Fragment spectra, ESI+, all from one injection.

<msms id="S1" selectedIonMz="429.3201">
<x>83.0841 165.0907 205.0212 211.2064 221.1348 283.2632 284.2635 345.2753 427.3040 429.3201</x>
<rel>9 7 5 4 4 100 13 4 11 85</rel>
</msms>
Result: Tentative composition C24H45O6+. This scan alone may not settle the call. Estimated probability 0.81. Elutes at 453 s.
Fragment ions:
- 429.3201 precursor
- 283.2632 C18H35O2+
- 211.2064 C14H27O+
- 165.0907 C10H13O2+

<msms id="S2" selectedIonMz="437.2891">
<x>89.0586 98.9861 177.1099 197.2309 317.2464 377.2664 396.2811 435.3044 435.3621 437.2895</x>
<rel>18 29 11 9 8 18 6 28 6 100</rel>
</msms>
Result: Tentative composition C25H41O6+. This scan alone may not settle the call. Elutes at 439 s.

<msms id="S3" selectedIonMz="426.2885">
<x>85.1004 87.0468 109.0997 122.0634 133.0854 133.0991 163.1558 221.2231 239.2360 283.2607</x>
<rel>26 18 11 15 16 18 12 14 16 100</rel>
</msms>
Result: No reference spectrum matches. Formula: undetermined. Small ions: 163.1558 C6H19N4O+, 85.1004 C6H13+. Elutes at 445 s.

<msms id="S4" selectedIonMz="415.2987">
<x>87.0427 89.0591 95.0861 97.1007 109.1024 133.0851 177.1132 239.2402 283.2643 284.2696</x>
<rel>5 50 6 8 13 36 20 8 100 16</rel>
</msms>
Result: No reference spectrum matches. Formula: undetermined. Small ions: 97.1007 C7H13+, 95.0861 C7H11+, 89.0591 C4H9O2+. Elutes at 444 s.

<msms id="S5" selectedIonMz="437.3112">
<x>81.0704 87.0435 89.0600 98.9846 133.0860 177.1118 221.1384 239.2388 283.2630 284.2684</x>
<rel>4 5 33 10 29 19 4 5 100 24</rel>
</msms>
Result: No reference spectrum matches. Tentative formulas, best first: C22H45O8+ (63% of fragment height). Top candidate: [M+H]+ of C22H44O8. Under C22H45O8+: peaks explained: 283.2630 C18H35O2+, 221.1384 C10H21O5+, 89.0600 C4H9O2+, 87.0435 C4H7O2+. Elutes at 444 s.

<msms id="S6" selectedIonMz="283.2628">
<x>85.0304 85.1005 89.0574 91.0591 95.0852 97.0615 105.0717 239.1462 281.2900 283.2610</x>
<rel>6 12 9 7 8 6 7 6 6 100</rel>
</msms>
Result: C18H35O2+; most likely C18H34O2 as [M+H]+. No structure assigned. Elutes at 440 s.

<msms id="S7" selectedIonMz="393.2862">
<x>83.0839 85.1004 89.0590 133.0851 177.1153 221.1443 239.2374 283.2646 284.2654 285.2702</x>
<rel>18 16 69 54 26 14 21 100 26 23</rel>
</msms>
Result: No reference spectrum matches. Formula: undetermined. Small ions: 89.0590 C4H9O2+, 85.1004 C6H13+. Elutes at 446 s.

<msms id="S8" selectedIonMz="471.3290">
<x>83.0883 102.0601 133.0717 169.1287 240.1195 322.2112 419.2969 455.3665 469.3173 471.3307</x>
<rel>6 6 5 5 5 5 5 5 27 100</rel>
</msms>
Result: The ion is C24H48NaO7+. This ion alone may not settle the call. Elutes at 436 s.

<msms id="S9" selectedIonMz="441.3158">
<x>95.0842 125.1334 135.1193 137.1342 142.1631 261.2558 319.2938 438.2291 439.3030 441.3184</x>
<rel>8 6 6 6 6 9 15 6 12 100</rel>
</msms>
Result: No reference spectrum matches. Formula: undetermined. Elutes at 439 s.

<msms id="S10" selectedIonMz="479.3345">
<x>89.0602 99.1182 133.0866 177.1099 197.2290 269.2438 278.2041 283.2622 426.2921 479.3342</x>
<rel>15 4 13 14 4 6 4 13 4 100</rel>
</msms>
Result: Tentative composition C28H47O6+. This scan alone may not settle the call. Elutes at 439 s.

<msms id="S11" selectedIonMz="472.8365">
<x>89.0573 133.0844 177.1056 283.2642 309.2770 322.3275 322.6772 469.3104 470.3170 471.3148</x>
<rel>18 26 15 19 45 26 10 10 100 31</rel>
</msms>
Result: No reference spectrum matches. Formula: undetermined. Elutes at 449 s.

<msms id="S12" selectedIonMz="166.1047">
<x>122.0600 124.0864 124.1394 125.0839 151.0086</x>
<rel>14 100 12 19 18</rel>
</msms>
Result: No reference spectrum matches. Formula: undetermined. Elutes at 423 s.

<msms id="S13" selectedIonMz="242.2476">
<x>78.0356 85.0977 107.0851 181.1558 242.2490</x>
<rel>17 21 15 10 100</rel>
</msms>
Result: The ion is C15H32NO+. This scan alone may not settle the call. Elutes at 459 s.

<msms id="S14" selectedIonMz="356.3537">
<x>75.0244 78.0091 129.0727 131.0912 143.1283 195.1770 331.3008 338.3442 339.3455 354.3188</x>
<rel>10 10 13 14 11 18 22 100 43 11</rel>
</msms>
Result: The ion is C22H46NO2+. This scan alone may not settle the call. Some main peaks are unassigned, so the spectrum may be mixed. Elutes at 427 s.

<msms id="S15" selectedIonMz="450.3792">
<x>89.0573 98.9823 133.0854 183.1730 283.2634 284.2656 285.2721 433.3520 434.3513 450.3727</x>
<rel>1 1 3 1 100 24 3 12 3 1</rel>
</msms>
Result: The ion is C24H52NO6+. Some main peaks are unassigned, so the spectrum may be mixed. Elutes at 457 s.

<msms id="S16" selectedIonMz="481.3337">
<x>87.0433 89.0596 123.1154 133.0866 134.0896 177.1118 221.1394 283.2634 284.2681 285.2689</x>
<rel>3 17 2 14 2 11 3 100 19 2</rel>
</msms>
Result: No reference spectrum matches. Formula: undetermined. Small ions: 89.0596 C4H9O2+. Elutes at 441 s.

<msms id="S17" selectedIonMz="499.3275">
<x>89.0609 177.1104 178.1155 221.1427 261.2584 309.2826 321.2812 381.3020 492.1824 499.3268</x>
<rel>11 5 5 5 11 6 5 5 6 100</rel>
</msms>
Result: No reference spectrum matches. Formula: undetermined. Elutes at 446 s.

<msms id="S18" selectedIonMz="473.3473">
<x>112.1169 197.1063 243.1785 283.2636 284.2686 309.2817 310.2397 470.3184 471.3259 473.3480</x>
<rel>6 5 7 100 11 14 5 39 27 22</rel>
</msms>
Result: Tentative composition C26H49O7+. This scan alone may not settle the call. Estimated probability 0.77. Elutes at 453 s.
Fragment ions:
- 473.3480 precursor
- 283.2636 C18H35O2+
Candidates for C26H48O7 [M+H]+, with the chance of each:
- 0.06 6-[2-(2-hexadecanoyloxyethoxy)ethoxy]-6-oxohexanoic acid, CCCCCCCCCCCCCCCC(=O)OCCOCCOC(=O)CCCCC(=O)O (in silico)
- 0.04 bkos#36, CC1OC(OCCCCCCCCCCCCCCCCCC(=O)CC(=O)O)C(O)CC1O
- 0.90 none of these

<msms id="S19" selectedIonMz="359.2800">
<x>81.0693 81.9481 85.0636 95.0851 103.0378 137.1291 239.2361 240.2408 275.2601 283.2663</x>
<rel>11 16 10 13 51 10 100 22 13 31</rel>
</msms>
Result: Tentative composition C20H39O5+. Estimated probability 0.59. Elutes at 450 s.
Fragment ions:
- 239.2361 C16H31O+
- 103.0378 C4H7O3+
- 95.0851 C7H11+
- 85.0636 C5H9O+
- 81.0693 C6H9+

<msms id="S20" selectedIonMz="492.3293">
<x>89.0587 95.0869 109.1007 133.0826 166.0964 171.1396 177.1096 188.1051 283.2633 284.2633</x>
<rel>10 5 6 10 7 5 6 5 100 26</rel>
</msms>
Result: Tentative composition C28H46NO6+. This scan alone may not settle the call. Estimated probability 0.74. Elutes at 440 s.
Fragment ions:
- 283.2633 C18H35O2+
- 109.1007 C8H13+

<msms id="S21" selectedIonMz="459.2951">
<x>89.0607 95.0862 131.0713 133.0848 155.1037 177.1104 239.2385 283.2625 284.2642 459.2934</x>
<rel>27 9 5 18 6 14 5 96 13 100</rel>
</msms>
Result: Tentative composition C24H43O8+. This scan alone may not settle the call. Estimated probability 0.80. Elutes at 444 s.
Fragment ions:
- 459.2934 precursor
- 283.2625 C18H35O2+
- 95.0862 C7H11+

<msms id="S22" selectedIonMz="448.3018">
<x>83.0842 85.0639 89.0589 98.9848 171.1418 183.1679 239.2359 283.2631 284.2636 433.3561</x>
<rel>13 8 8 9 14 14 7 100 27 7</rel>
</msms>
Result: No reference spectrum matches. Formula: undetermined. Small ions: 89.0589 C4H9O2+. Elutes at 444 s.

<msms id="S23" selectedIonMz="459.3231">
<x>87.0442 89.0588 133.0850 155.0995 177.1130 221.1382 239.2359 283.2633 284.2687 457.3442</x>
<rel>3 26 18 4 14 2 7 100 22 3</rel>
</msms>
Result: Tentative composition C27H43N2O4+. This scan alone may not settle the call. Estimated probability 0.71. Elutes at 443 s.
Fragment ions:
- 283.2633 C18H35O2+
- 239.2359 C16H31O+

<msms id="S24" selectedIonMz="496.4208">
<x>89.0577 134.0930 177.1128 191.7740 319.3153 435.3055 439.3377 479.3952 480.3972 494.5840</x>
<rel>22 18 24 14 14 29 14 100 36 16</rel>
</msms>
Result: Tentative composition C26H58NO7+. This scan alone may not settle the call. Elutes at 438 s.

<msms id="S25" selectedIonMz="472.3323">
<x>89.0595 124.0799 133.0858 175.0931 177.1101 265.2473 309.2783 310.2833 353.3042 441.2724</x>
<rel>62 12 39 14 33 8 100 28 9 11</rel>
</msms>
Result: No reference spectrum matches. Formula: undetermined. Small ions: 89.0595 C4H9O2+. Elutes at 448 s.

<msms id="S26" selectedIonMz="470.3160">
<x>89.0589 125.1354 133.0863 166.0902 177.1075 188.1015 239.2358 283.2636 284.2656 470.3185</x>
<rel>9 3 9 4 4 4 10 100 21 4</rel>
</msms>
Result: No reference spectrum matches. Formula: undetermined. Small ions: 89.0589 C4H9O2+. Elutes at 443 s.

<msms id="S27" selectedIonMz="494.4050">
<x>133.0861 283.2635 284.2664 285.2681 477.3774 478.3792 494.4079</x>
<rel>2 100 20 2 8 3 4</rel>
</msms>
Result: The ion is C26H56NO7+. Some main peaks are unassigned, so the spectrum may be mixed. Elutes at 456 s.

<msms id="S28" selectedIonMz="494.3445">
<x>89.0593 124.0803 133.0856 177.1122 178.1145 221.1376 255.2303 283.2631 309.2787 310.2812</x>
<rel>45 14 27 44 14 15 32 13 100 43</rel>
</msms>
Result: Tentative composition C28H48NO6+. This scan alone may not settle the call. Estimated probability 0.70. Elutes at 447 s.
Fragment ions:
- 309.2787 C20H37O2+
- 283.2631 C18H35O2+
- 255.2303 C16H31O2+

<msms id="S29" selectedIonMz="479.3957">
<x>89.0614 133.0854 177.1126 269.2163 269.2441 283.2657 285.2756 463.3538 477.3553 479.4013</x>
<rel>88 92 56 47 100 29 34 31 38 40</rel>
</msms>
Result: Tentative composition C26H55O7+. Elutes at 438 s.

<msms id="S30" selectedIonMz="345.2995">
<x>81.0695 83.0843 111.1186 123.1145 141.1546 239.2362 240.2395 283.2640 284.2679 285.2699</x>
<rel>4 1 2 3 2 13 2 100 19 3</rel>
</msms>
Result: Likely 2-(2-hydroxyethoxy)ethyl hexadecanoate, CCCCCCCCCCCCCCCC(=O)OCCOCCO or a close isomer (C20H40O4, [M+H]+). Class: Fatty Acyls. Estimated probability 0.80. Elutes at 460 s.
Fragment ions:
- 283.2640 C18H35O2+ (C2H6O2 lost)
- 239.2362 C16H31O+
- 81.0695 C6H9+
Candidates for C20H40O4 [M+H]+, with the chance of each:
- 0.80 2-(2-hydroxyethoxy)ethyl hexadecanoate, CCCCCCCCCCCCCCCC(=O)OCCOCCO
- 0.20 none of these

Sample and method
Species: Homo sapiens
MS platform: maXis
Study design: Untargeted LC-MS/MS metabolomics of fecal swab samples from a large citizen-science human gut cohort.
Material: feces
Clinical group: unhealthy (not otherwise specified)
Extract: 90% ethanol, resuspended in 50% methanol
Study: AmericanGut3K dataset
Accession: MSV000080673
